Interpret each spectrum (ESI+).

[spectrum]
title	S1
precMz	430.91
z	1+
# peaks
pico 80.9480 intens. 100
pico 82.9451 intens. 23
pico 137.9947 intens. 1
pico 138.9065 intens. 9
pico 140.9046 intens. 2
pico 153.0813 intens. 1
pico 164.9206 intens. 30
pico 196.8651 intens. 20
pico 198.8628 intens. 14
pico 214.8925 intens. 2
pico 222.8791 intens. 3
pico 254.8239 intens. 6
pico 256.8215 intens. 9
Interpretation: Likely inorganic or metal-containing ion. RT = 0.6 min

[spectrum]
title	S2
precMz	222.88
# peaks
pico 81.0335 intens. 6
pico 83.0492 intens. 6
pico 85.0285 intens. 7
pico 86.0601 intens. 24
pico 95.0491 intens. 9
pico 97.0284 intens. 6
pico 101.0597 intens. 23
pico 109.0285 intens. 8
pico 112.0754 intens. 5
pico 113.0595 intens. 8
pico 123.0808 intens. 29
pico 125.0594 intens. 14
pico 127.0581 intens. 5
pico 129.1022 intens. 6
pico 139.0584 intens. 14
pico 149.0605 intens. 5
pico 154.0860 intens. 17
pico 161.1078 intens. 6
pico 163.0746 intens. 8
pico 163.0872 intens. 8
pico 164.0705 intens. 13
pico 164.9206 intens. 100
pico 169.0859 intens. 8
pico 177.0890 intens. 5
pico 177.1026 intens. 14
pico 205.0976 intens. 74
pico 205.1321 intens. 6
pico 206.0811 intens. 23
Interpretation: No formula scored well. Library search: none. RT = 0.7 min

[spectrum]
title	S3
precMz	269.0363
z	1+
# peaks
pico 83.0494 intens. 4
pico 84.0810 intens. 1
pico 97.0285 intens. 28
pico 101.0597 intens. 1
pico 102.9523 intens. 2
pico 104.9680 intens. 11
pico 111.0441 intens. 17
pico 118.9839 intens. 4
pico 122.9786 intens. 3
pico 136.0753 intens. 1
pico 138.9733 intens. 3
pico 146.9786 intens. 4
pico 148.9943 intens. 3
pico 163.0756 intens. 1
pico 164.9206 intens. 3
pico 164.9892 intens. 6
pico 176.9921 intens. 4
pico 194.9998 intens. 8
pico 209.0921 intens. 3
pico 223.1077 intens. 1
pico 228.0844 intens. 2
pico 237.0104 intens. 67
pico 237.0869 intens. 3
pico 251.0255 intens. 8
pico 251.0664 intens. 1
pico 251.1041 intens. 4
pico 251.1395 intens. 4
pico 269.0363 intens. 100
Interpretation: No formula scored well. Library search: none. RT = 0.7 min

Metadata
Source given for the study: environmental samples
Instrument: Q Exactive
Preparation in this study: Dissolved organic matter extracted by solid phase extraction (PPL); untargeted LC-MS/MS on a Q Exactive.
Run details: setting: coral reef incubation experiment; extract: solid phase extraction PPL; material: coral reef dissolved organic matter (PPL extract)
Title: Coral reef DOM - REACTOME Hawaii 2017
